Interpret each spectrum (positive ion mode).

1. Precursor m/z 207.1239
54.0537=5%;83.0606=12% (C4H7N2+);95.0607=9% (C5H7N2+);120.0557=6% (C6H6N3+ loss of C4H9NO);122.0712=10% (C6H8N3+ loss of C4H7NO);123.0664=8% (C5H7N4+ loss of C5H8O);124.0869=29% (C6H10N3+ loss of C4H5NO);137.0825=100% (C6H9N4+ loss of C4H6O);148.0864=13% (C8H10N3+ loss of C2H5NO);149.0713=9% (C8H9N2O+ loss of C2H6N2);161.0823=25% (C8H9N4+ loss of C2H6O);163.0978=13% (C8H11N4+ loss of C2H4O);164.0932=10%;165.0777=9% (C7H9N4O+ loss of C3H6);165.0906=7%;165.1134=58% (C8H13N4+ loss of C2H2O);166.0976=22% (C8H12N3O+ loss of C2H3N);179.0934=45% (C8H11N4O+ loss of C2H4);207.1238=37% (C10H15N4O+ (precursor))
What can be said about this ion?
Best ion formula, uncertain: C10H15N4O+. Retention 342 s.

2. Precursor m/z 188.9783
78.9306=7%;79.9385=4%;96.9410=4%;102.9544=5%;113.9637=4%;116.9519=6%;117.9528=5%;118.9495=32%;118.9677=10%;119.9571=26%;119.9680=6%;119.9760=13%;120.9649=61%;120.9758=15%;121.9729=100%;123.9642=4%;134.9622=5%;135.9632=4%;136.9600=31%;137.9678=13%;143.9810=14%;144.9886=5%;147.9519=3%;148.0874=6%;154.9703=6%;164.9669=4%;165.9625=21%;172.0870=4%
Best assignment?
Reads as inorganic or metal-containing ion. Retention 356 s.

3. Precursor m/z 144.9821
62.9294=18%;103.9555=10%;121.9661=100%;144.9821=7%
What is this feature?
Reads as inorganic or metal-containing ion. Retention 306 s.

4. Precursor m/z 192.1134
59.0610=12% (C2H7N2+);107.0603=5% (C6H7N2+ loss of C4H7NO);109.0760=20% (C6H9N2+ loss of C4H5NO);110.0713=16% (C5H8N3+ loss of C5H6O);122.0715=11% (C6H8N3+ loss of C4H6O);123.0791=6%;123.0918=6% (C7H11N2+ loss of C3H3NO);124.0874=9% (C6H10N3+ loss of C4H4O);133.0759=12% (C8H9N2+ loss of C2H5NO);134.0712=6% (C7H8N3+ loss of C3H6O);147.0925=6% (C9H11N2+ loss of CH3NO);148.0870=19% (C8H10N3+ loss of C2H4O);149.0822=100%;149.1074=10% (C9H13N2+ loss of HNCO);150.0667=12% (C7H8N3O+ loss of C3H6);150.0865=14%;150.1027=31% (C8H12N3+ loss of C2H2O);151.0866=17% (C8H11N2O+ loss of C2H3N);151.0981=23%;151.1092=7%;151.1231=13%;152.0818=13% (C7H10N3O+ loss of C3H4);152.0943=6%;174.1029=10% (C10H12N3+ loss of H2O);175.0870=14% (C10H11N2O+ loss of NH3);175.1225=6%;176.0819=6% (C9H10N3O+ loss of CH4);192.1114=73% (C10H14N3O+ (precursor))
Best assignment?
The ion is C10H14N3O+. Retention 344 s.

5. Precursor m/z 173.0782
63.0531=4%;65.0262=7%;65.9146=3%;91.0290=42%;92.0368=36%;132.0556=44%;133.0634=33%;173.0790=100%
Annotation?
No annotation. Retention 317 s.

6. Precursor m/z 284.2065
57.9738=6%;62.9821=5%;73.0286=6% (C3H5O2+);80.9481=69%;89.0598=100% (C4H9O2+);90.9767=13%;133.0859=66% (C6H13O3+);141.8748=8%;155.9140=7%;177.1122=8%;184.8894=8%;233.9014=7%;239.1494=79% (C10H23O6+ loss of C2H7N)
Annotation?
Likely formula C12H26O6 ([M+NH4]+, ion C12H30NO6+). Retention 344 s.
Chance of each structure for C12H26O6 [M+NH4]+: 3,6,9,12,15-Pentaoxaheptadecan-1-ol, CCOCCOCCOCCOCCOCCO: 28% | not listed: 72%

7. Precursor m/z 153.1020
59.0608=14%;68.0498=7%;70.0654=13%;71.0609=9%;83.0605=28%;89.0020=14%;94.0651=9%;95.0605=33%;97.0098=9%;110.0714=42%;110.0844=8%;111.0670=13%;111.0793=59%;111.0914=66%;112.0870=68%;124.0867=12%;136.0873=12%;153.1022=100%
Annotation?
Precursor loses C2H2O to 111.0914. Retention 263 s.

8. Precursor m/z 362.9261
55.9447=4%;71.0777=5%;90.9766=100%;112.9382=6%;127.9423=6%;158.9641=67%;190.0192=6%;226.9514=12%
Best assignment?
Reads as salt cluster ion (C5H5O10Na6+). Retention 254 s.

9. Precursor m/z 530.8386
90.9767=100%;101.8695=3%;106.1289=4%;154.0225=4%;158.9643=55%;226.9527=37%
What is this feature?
Reads as salt cluster ion (C5H9O12Cl2Na7K+). Retention 343 s.

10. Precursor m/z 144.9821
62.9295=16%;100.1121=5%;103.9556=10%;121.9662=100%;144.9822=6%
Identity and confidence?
Reads as inorganic or metal-containing ion. Retention 353 s.

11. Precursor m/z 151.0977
67.0296=14% (C3H3N2+ loss of C4H8N2);68.0497=25% (C4H6N+ loss of C3H5N3);69.0450=13% (C3H5N2+ loss of C4H6N2);82.0651=8% (C5H8N+ loss of C2H3N3);83.0606=14% (C4H7N2+ loss of C3H4N2);88.0043=27%;97.0096=40%;97.0759=7% (C5H9N2+ loss of C2H2N2);107.0604=17% (C6H7N2+ loss of CH4N2);109.0761=100% (C6H9N2+ loss of CH2N2);110.0598=30%;110.0713=73% (C5H8N3+ loss of C2H3N);110.0839=30%;110.0964=12%;111.0665=14% (C4H7N4+ loss of C3H4);111.0789=30%;111.0918=12% (C6H11N2+ loss of CN2);115.9636=10%;123.0917=14%;124.0869=38% (C6H10N3+ loss of HCN);129.1652=6%;133.0760=42%;134.0710=29% (C7H8N3+ loss of NH3);134.9071=7%;135.9057=7%;151.0979=55% (C7H11N4+ (precursor))
What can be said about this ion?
Best ion formula, uncertain: C7H11N4+. The call may need more than this one scan. Retention 267 s.

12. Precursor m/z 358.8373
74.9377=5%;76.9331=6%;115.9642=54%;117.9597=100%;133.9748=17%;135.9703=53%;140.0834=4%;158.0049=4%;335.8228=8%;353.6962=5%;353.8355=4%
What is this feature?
Reads as inorganic or metal-containing ion. Retention 356 s.

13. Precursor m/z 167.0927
59.0608=2%;83.0607=9% (C4H7N2+ loss of C3H4N2O);84.0449=2%;107.0604=7% (C6H7N2+ loss of CH4N2O);109.0755=3%;122.0715=4%;123.0748=4%;124.0870=100% (C6H10N3+ loss of HNCO);125.0822=88% (C5H9N4+ loss of C2H2O);125.0905=12%;126.1024=2%;148.0868=6%;149.0826=2%;167.0933=9% (C7H11N4O+ (precursor))
Annotation?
Likely formula C7H10N4O ([M+H]+, ion C7H11N4O+). Retention 287 s.
Chance of each structure for C7H10N4O [M+H]+: N-(2-amino-6-methylpyrimidin-4-yl)acetamide, CC(=O)Nc1cc(C)nc(N)n1: 6% | CC(=O)Nc1nnc(C)c(C)n1 (in silico): 5% | not listed: 89%

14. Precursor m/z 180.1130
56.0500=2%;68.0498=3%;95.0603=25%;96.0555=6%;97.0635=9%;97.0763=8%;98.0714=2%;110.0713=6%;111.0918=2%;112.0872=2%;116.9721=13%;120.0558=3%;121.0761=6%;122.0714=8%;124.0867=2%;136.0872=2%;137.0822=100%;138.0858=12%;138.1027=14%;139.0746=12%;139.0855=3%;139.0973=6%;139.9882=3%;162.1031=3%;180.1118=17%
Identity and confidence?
The ion is C9H14N3O+. A better scan would help confirm this. Retention 341 s.

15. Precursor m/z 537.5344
210.0732=4%;281.2954=34% (C18H37N2+);282.2783=100% (C18H36NO+);283.2809=5%;299.3051=23% (C18H39N2O+);303.3505=5%;399.1949=4%
Annotation?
[M+H]+ of C34H68N2O2; a weak lead is N-[2-(hexadecanoylamino)ethyl]hexadecanamide, CCCCCCCCCCCCCCCC(=O)NCCNC(=O)CCCCCCCCCCCCCCC or something close to it. Retention 324 s.
Chance of each structure for C34H68N2O2 [M+H]+: N-[2-(hexadecanoylamino)ethyl]hexadecanamide, CCCCCCCCCCCCCCCC(=O)NCCNC(=O)CCCCCCCCCCCCCCC: 39% | not listed: 61%

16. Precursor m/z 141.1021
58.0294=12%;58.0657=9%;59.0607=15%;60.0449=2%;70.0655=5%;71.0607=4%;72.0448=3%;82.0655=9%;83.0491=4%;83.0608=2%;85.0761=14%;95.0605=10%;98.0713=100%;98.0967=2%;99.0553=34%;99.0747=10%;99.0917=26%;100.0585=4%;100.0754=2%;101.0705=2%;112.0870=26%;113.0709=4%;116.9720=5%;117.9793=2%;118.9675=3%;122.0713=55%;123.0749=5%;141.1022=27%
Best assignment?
Best ion formula, uncertain: C7H13N2O+. Retention 272 s.

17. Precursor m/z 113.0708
54.0344=14% (C3H4N+ loss of C2H5NO);55.0547=2%;59.0608=9% (C2H7N2+ loss of C3H2O);69.0451=3%;70.0654=9% (C4H8N+ loss of HNCO);71.0607=17% (C3H7N2+ loss of C2H2O);72.0811=16%;83.0605=100% (C4H7N2+ loss of CH2O);95.0606=6% (C5H7N2+ loss of H2O);96.0805=8%;113.0710=21% (C5H9N2O+ (precursor))
Identity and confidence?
Likely formula C5H8N2O ([M+H]+, ion C5H9N2O+). Retention 282 s.

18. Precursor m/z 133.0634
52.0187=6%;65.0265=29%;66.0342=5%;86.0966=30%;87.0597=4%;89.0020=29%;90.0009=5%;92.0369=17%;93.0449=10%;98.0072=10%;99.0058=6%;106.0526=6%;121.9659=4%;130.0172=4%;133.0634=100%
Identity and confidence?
Precursor loses HCN to 106.0526. Retention 292 s.

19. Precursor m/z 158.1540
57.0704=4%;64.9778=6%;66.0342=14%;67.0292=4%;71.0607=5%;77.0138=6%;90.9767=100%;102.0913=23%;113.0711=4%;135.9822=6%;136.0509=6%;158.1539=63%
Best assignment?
Likely formula C9H19NO ([M+H]+, ion C9H20NO+). Retention 245 s.

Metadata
Mass spectrometer: Q Exactive
Run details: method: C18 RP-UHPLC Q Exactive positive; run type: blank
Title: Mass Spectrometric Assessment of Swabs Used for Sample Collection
